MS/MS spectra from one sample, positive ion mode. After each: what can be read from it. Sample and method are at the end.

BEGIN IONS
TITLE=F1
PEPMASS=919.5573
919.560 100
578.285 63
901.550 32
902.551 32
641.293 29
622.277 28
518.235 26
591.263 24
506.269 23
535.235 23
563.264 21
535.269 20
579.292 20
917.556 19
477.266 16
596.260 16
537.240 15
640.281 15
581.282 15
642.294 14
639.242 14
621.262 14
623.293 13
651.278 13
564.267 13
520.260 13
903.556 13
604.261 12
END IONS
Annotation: Tentative composition C55H75N4O8+. Observed at 10.5 min.
Chance of each structure for C55H74N4O8 [M+H]+: C=Cc1c(C=O)c2cc3nc(c4c5[nH]c(cc6nc(cc1[nH]2)C(C)=C6CC)c(C)c5C(=O)C4C(=O)OC)C(CCC(=O)OCC(O)C(C)(O)CCCC(C)CCCC(C)CCCC(C)C)C3C (in silico): 0.05 | C=Cc1c(C)c2cc3nc(c4c5nc(cc6[nH]c(cc1[nH]2)c(C=O)c6CC)C(C)=C5C(=O)C4C(=O)OC)C(CCC(=O)OCC(O)C(C)(O)CCCC(C)CCCC(C)CCCC(C)C)C3C (in silico): 0.03 | C=Cc1c(C)c2cc3[nH]c(c4c5nc(cc6nc(cc1[nH]2)C(C=O)=C6CC)C(C)=C5C(=O)C4C(=O)OC)C(CCC(=O)OCC(O)C(C)(O)CCCC(C)CCCC(C)CCCC(C)C)C3C (in silico): 0.03 | not listed: 0.89
Peak assignments: 506.269 C34H36NO3+ | 518.235 C25H34N4O8+• | 520.260 C33H34N3O3+ | 535.235 C32H31N4O4+ | 537.240 C33H33N2O5+ | 578.285 C32H40N3O7+ | 579.292 C34H43O8+ | 581.282 C32H41N2O8+ | 591.263 C35H35N4O5+ | 596.260 C34H36N4O6+• | 621.262 C37H37N2O7+ | 622.277 C38H40NO7+ | 639.242 C35H35N4O8+ | 651.278 C37H39N4O7+ | 901.550 C55H73N4O7+ (loss of H2O) | 902.551 C55H74N4O7+•

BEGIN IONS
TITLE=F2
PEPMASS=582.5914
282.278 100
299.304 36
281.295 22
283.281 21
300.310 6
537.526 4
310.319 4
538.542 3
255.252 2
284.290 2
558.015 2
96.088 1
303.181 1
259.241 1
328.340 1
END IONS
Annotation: Likely N-[2-(hexadecanoylamino)ethyl]octadecanamide, CCCCCCCCCCCCCCCCCC(=O)NCCNC(=O)CCCCCCCCCCCCCCC or a close isomer (C36H72N2O2, [M+NH4]+). Observed at 10.4 min.
Chance of each structure for C36H72N2O2 [M+NH4]+: N-[2-(hexadecanoylamino)ethyl]octadecanamide, CCCCCCCCCCCCCCCCCC(=O)NCCNC(=O)CCCCCCCCCCCCCCC: 0.70 | not listed: 0.30
Peak assignments: 281.295 C18H37N2+ | 282.278 C18H36NO+ | 299.304 C18H39N2O+

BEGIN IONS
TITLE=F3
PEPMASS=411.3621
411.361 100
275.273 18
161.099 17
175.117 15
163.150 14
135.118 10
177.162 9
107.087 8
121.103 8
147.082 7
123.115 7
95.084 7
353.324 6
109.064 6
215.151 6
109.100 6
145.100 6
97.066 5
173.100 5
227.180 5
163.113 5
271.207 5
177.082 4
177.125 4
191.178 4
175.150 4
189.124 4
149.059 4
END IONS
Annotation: Composition C29H47O+; not identified further. This scan alone may not settle the call. Observed at 9.6 min.

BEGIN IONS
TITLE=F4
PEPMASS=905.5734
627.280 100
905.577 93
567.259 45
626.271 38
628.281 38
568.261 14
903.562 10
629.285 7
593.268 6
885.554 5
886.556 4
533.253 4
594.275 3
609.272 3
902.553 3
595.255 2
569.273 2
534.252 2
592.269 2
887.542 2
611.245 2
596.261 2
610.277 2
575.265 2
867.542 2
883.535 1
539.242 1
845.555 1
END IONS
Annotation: Tentative composition C55H75N4O7+. What was isolated is the M+2 isotope of that ion. Observed at 9.6 min.

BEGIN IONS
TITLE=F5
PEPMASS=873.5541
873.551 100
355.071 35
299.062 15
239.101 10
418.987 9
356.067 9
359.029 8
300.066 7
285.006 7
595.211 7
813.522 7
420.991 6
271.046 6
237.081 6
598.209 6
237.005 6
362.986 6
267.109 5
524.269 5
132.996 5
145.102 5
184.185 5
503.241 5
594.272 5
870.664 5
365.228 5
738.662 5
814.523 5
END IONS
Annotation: Reads as siloxane background ion. This scan alone may not settle the call. Observed at 10.5 min.

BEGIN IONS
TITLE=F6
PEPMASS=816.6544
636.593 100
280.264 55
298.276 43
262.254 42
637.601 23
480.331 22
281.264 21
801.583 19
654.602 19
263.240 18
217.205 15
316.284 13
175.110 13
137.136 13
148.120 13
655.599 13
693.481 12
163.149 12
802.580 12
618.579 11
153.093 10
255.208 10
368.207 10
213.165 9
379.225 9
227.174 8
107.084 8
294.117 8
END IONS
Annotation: Likely the lipid HexCer 40:1;O4 (C46H89NO10, [M+H]+). Observed at 9.9 min.
Peak assignments: 262.254 C18H32N+ | 280.264 C18H34NO+ | 294.117 C11H20NO8+ | 316.284 C18H38NO3+ | 368.207 C19H30NO6+ | 379.225 C25H31O3+ | 618.579 C40H76NO3+ | 636.593 C40H78NO4+ | 654.602 C40H80NO5+ | 655.599 C44H79O3+

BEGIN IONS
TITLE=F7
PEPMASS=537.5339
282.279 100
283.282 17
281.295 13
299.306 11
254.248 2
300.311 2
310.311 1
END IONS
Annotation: Tentatively N-[2-(hexadecanoylamino)ethyl]hexadecanamide, CCCCCCCCCCCCCCCC(=O)NCCNC(=O)CCCCCCCCCCCCCCC or a related isomer (C34H68N2O2, [M+H]+). Observed at 10.4 min.
Chance of each structure for C34H68N2O2 [M+H]+: N-[2-(hexadecanoylamino)ethyl]hexadecanamide, CCCCCCCCCCCCCCCC(=O)NCCNC(=O)CCCCCCCCCCCCCCC: 0.68 | not listed: 0.32
Peak assignments: 281.295 C18H37N2+ | 282.279 C18H36NO+ | 299.306 C18H39N2O+

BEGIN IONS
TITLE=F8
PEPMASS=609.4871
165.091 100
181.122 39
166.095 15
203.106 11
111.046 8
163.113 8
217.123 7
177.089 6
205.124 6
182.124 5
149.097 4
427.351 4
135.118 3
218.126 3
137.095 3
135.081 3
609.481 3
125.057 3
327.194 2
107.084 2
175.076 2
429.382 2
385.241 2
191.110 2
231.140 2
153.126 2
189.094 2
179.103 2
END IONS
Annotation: Tentative composition C40H65O4+. This scan alone may not settle the call. Observed at 9.6 min.
Peak assignments: 149.097 C10H13O+ | 163.113 C11H15O+ | 165.091 C10H13O2+ | 181.122 C11H17O2+ | 203.106 C13H15O2+ | 217.123 C14H17O2+ | 609.481 C40H65O4+ precursor

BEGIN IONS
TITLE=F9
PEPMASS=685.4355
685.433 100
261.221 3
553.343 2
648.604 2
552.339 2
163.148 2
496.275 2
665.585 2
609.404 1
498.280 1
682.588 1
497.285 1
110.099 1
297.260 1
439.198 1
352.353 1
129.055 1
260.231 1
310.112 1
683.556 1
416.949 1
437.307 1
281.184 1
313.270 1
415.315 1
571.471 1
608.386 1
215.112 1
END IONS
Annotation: Tentative composition C42H63NaO4P+. This ion alone may not settle the call. Observed at 10.2 min.

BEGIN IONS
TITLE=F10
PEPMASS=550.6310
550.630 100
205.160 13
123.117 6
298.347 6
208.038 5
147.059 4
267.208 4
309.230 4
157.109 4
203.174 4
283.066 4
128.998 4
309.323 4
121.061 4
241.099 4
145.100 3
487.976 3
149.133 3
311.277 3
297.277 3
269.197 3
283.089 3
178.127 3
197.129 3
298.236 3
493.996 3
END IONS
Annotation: Small ions: 149.133 C11H17+, 123.117 C9H15+. Observed at 10.3 min.

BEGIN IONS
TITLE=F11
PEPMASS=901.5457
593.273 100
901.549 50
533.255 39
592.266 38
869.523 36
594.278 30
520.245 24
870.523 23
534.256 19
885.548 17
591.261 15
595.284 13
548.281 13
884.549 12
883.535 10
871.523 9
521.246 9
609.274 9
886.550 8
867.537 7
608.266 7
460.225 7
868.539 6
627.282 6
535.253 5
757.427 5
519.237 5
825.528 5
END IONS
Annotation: Tentative composition C55H73N4O7+. This ion alone may not settle the call. Observed at 9.7 min.
Peak assignments: 460.225 C32H30NO2+ | 535.253 C29H35N4O6+ | 548.281 C36H38NO4+ | 591.261 C35H35N4O5+ | 592.266 C37H38NO6+ | 593.273 C35H37N4O5+ | 608.266 C37H38NO7+ | 757.427 C53H57O4+ | 869.523 C54H69N4O6+ (loss of CH4O) | 883.535 C55H71N4O6+ (loss of H2O) | 901.549 C55H73N4O7+ precursor

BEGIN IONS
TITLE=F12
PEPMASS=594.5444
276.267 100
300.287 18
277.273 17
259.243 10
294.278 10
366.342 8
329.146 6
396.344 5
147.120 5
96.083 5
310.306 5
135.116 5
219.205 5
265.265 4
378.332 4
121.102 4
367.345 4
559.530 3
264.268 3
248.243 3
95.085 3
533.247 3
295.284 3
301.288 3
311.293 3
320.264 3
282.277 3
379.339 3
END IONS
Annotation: Tentative composition C37H72NO4+. This scan alone may not settle the call. Observed at 9.9 min.
Peak assignments: 135.116 C10H15+ | 259.243 C19H31+ | 276.267 C19H34N+ | 294.278 C19H36NO+

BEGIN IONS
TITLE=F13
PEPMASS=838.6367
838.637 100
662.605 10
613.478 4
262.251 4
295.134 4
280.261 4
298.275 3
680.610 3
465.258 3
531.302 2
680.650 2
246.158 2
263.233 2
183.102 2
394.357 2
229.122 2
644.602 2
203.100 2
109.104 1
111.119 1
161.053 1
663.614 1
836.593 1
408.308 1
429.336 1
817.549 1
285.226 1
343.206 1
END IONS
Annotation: Likely the lipid HexCer 40:1;O4 (C46H89NO10, [M+Na]+). This ion alone may not settle the call. Observed at 9.8 min.
Peak assignments: 229.122 C15H17O2+ | 262.251 C16H33NNa+ | 263.233 C16H32NaO+ | 280.261 C16H35NNaO+ | 295.134 C19H19O3+ | 298.275 C18H36NO2+ | 343.206 C25H27O+ | 408.308 C22H43NNaO4+ | 662.605 C40H81NNaO4+ | 838.637 C46H89NNaO10+ precursor

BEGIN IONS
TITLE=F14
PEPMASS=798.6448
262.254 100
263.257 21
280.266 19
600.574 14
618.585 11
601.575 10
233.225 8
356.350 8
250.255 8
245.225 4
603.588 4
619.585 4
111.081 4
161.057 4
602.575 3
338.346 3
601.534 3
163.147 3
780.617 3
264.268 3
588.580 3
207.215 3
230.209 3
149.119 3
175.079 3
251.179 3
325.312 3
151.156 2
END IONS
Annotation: Composition C46H88NO9+; not identified further. Observed at 10.2 min.

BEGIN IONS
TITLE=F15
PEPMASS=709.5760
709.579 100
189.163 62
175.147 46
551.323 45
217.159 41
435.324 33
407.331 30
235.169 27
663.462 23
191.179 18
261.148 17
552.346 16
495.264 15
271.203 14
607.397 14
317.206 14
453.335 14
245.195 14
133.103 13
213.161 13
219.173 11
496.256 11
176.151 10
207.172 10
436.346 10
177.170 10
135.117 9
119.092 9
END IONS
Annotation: Composition C46H77O5+; not identified further. Observed at 10.5 min.

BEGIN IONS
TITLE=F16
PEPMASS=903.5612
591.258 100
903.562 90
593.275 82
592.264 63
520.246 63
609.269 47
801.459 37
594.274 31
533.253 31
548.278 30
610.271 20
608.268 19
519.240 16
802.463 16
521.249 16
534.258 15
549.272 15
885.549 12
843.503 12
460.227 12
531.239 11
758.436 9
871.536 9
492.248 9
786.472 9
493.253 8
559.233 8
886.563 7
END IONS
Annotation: Ion C55H75N4O7+, likely [M+H]+ of C55H74N4O7; structure open. Observed at 9.9 min.
Peak assignments: 460.227 C32H30NO2+ | 492.248 C28H34N3O5+ | 493.253 C37H33O+ | 559.233 C34H31N4O4+ | 591.258 C35H35N4O5+ | 593.275 C35H37N4O5+ | 594.274 C36H38N2O6+• | 609.269 C35H37N4O6+ | 786.472 C51H64NO6+ | 801.459 C49H61N4O6+ | 843.503 C52H67N4O6+ (loss of C3H8O) | 871.536 C54H71N4O6+ (loss of CH4O) | 885.549 C55H73N4O6+ (loss of H2O) | 903.562 C55H75N4O7+ precursor

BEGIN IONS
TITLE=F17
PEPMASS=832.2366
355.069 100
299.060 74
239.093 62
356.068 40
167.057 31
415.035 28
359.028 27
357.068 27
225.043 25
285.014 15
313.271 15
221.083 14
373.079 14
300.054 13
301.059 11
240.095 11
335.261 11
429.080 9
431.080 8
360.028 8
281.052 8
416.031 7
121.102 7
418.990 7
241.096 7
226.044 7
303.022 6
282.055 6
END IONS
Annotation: Reads as siloxane background ion. Observed at 10.3 min.

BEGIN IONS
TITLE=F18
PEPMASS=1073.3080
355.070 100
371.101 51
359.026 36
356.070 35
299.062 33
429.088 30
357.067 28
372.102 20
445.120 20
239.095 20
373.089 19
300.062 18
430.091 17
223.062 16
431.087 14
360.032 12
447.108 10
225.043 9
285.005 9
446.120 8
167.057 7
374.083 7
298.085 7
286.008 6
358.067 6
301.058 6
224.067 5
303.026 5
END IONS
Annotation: Reads as siloxane background ion. Observed at 9.8 min.

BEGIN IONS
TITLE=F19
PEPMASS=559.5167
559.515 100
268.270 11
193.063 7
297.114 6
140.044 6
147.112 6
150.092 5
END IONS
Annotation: Composition C34H68N2NaO2+; not identified further. This ion alone may not settle the call. Observed at 10.5 min.

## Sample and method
Organism or sample type: Atta texana
Acquired on: maXis
Study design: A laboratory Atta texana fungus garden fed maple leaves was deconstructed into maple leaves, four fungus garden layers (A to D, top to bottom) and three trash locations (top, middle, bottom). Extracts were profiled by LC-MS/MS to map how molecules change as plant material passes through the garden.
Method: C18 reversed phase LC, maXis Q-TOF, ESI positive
Setting: fungus garden layer A
Extract: dichloromethane-methanol (2:1)
Material: fungus garden
Title: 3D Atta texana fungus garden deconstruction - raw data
Keywords: Atta texana, Fungus-growing Atta texana
